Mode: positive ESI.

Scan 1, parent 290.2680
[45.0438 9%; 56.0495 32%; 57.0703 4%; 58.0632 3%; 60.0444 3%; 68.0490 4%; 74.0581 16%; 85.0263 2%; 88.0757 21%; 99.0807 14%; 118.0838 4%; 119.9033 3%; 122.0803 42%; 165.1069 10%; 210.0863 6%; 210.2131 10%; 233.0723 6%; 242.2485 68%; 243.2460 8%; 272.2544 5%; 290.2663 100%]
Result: Tentatively N,N-bis(2-hydroxyethyl)dodecan-1-amine oxide, CCCCCCCCCCCC[N+]([O-])(CCO)CCO or a related isomer (C16H35NO3, [M+H]+). Estimated probability 0.51. Retention time: 18.8 min.
Possible structures for C16H35NO3 [M+H]+ (probability): N,N-bis(2-hydroxyethyl)dodecan-1-amine oxide, CCCCCCCCCCCC[N+]([O-])(CCO)CCO (0.30); other (0.70)
Peaks: 56.0495 C3H6N+; 57.0703 C4H9+; 60.0444 C2H6NO+; 68.0490 C4H6N+; 88.0757 C4H10NO+; 99.0807 C6H11O+; 122.0803 C4H12NO3+; 242.2485 C15H32NO+ (CH4O2 lost); 290.2663 C16H36NO3+ (precursor)

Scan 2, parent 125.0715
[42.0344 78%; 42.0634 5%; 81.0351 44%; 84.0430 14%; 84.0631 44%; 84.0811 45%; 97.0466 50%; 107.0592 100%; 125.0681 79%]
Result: Small ions: 42.0344 C2H4N+. Formula: undetermined. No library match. Retention time: 18.8 min.

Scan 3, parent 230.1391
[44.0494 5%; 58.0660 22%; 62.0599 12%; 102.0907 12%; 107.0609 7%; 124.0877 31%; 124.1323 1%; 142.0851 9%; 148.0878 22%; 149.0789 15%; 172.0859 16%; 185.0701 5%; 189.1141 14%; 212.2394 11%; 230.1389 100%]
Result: Ion formula probably C12H16N5+. Estimated probability 0.67. Retention time: 18.9 min.
Peaks: 44.0494 C2H6N+; 58.0660 C3H8N+; 107.0609 C6H7N2+; 124.0877 C6H10N3+; 172.0859 C10H10N3+ (C2H6N2 lost); 189.1141 C10H13N4+ (C2H3N lost); 230.1389 C12H16N5+ (precursor)

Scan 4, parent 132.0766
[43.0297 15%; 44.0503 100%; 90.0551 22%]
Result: [M+H]+ of C4H9N3O2; probably Creatine, CN(CC(=O)O)C(=N)N or a near isomer. Estimated probability 0.75. Retention time: 19.0 min.
Possible structures for C4H9N3O2 [M+H]+ (probability): Creatine, CN(CC(=O)O)C(=N)N (0.46); other (0.54)
Peaks: 44.0503 C2H6N+ (C2H4N2O2 lost); 90.0551 C3H8NO2+ (CH2N2 lost)

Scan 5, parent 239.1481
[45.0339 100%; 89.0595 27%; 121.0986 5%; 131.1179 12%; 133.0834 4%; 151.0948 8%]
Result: [M+H]+ of C10H22O6; best candidate, uncertain: pentaethylene glycol, OCCOCCOCCOCCOCCO. Class: Organooxygen compounds. Estimated probability 0.65. Retention time: 19.0 min.
Possible structures for C10H22O6 [M+H]+ (probability): pentaethylene glycol, OCCOCCOCCOCCOCCO (0.65); other (0.35)
Peaks: 45.0339 C2H5O+; 89.0595 C4H9O2+

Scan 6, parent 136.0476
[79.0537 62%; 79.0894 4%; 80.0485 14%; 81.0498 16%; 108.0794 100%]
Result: Composition C4H7N3NaO+; not identified further. This ion alone may not settle the call. Some main peaks are unassigned, so the spectrum may be mixed. Retention time: 19.0 min.

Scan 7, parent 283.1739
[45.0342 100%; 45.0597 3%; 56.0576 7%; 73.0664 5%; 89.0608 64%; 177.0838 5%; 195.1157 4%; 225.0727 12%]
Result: [M+H]+ of C12H26O7; best candidate, uncertain: Hexaethylene glycol, OCCOCCOCCOCCOCCOCCO. This spectrum alone may not be enough to confirm it. Estimated probability 0.57. Retention time: 19.2 min.
Possible structures for C12H26O7 [M+H]+ (probability): Hexaethylene glycol, OCCOCCOCCOCCOCCOCCO (0.57); other (0.43)
Peaks: 45.0342 C2H5O+

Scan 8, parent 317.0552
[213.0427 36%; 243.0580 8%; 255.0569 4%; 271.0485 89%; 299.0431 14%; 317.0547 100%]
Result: Neutral losses: CH2O2 to 271.0485. Tentative formulas, best first: C10H13N4O6S+, score 0.08. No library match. Retention time: 19.2 min.

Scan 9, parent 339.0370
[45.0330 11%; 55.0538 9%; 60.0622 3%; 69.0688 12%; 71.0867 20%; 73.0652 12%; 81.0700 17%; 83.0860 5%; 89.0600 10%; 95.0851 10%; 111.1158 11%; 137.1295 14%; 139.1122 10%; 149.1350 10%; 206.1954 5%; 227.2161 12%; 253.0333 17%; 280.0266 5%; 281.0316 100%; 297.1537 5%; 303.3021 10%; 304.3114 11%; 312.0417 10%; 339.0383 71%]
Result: Small ions: 111.1158 C8H15+, 95.0851 C7H11+, 89.0600 C4H9O2+, 81.0700 C6H9+, 73.0652 C4H9O+, 69.0688 C5H9+, 55.0538 C4H7+, 45.0330 C2H5O+. Formula: undetermined. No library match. Retention time: 19.3 min.

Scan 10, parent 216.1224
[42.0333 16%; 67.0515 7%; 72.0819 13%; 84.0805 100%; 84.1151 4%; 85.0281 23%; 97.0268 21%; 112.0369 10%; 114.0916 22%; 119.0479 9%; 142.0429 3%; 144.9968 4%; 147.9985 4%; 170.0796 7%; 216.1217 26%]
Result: Ion C10H18NO4+, likely [M+H]+ of C10H17NO4; structure open. Estimated probability 0.81. Retention time: 19.3 min.
Peaks: 42.0333 C2H4N+; 84.0805 C5H10N+; 85.0281 C4H5O2+; 114.0916 C6H12NO+; 119.0479 C8H7O+ (C2H11NO3 lost); 216.1217 C10H18NO4+ (precursor)

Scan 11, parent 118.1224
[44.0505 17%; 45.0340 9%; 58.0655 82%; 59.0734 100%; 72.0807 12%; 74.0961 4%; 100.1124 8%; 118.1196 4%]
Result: Likely N,N-Diethylethanolamine, CCN(CC)CCO (C6H15NO, [M+H]+). Class: Organonitrogen compounds. Estimated probability 0.80. Retention time: 19.3 min.
Possible structures for C6H15NO [M+H]+ (probability): N,N-Diethylethanolamine, CCN(CC)CCO (0.80); other (0.20)
Peaks: 45.0340 C2H5O+ (C4H11N lost); 58.0655 C3H8N+ (C3H8O lost); 72.0807 C4H10N+ (C2H6O lost); 100.1124 C6H14N+ (H2O lost)

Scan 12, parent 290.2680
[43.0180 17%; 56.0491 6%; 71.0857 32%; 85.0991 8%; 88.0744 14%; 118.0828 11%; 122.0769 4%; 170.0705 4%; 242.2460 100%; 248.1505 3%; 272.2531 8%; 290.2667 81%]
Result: Ion C16H36NO3+, likely [M+H]+ of C16H35NO3; structure open. Class: Organonitrogen compounds. Estimated probability 0.77. Retention time: 19.4 min.
Possible structures for C16H35NO3 [M+H]+ (probability): N,N-bis(2-hydroxyethyl)dodecan-1-amine oxide, CCCCCCCCCCCC[N+]([O-])(CCO)CCO (0.30); other (0.70)
Peaks: 43.0180 C2H3O+; 56.0491 C3H6N+; 71.0857 C5H11+; 88.0744 C4H10NO+; 242.2460 C15H32NO+ (CH4O2 lost); 290.2667 C16H36NO3+ (precursor)

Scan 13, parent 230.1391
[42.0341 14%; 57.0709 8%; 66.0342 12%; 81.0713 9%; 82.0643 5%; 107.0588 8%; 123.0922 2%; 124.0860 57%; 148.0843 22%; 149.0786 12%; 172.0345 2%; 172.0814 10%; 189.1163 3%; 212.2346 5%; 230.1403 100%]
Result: Ion formula probably C12H16N5+. This spectrum alone may not be enough to confirm it. Estimated probability 0.79. Retention time: 19.4 min.
Peaks: 42.0341 C2H4N+; 66.0342 C4H4N+; 82.0643 C5H8N+; 123.0922 C7H11N2+; 124.0860 C6H10N3+; 230.1403 C12H16N5+ (precursor)

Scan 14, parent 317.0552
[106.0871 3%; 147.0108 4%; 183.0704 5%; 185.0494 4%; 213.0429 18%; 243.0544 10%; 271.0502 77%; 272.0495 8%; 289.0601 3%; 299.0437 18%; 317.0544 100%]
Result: Neutral losses: H2O to 299.0437, CH2O2 to 271.0502, C2H2O3 to 243.0544. Tentative formulas, best first: C13H14N2NaO4S+, score 0.09. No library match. Retention time: 19.8 min.

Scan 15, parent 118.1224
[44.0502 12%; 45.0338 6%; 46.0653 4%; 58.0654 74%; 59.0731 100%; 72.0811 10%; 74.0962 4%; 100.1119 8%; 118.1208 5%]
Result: Likely N,N-Diethylethanolamine, CCN(CC)CCO (C6H15NO, [M+H]+). Class: Organonitrogen compounds. Estimated probability 0.80. Retention time: 19.9 min.
Possible structures for C6H15NO [M+H]+ (probability): N,N-Diethylethanolamine, CCN(CC)CCO (0.80); other (0.20)
Peaks: 44.0502 C2H6N+ (C4H10O lost); 45.0338 C2H5O+ (C4H11N lost); 58.0654 C3H8N+ (C3H8O lost); 72.0811 C4H10N+ (C2H6O lost); 74.0962 C4H12N+ (C2H4O lost); 100.1119 C6H14N+ (H2O lost)

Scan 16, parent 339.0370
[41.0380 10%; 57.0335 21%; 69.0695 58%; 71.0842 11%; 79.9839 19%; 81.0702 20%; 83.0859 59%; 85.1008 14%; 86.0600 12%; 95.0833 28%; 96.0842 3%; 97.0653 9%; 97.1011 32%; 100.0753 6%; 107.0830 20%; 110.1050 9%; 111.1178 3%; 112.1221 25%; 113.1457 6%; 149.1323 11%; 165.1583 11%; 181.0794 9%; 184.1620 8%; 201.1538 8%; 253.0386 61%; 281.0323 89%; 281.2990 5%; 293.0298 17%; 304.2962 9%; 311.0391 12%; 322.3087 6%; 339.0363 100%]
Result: Small ions: 97.1011 C7H13+, 97.0653 C6H9O+, 86.0600 C4H8NO+, 85.1008 C6H13+, 83.0859 C6H11+, 81.0702 C6H9+, 69.0695 C5H9+, 57.0335 C3H5O+, 41.0380 C3H5+. Formula: undetermined. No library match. Retention time: 19.9 min.

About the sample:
Organism or sample type: Homo sapiens
Acquired on: 6545 Q-TOF LC/MS
Study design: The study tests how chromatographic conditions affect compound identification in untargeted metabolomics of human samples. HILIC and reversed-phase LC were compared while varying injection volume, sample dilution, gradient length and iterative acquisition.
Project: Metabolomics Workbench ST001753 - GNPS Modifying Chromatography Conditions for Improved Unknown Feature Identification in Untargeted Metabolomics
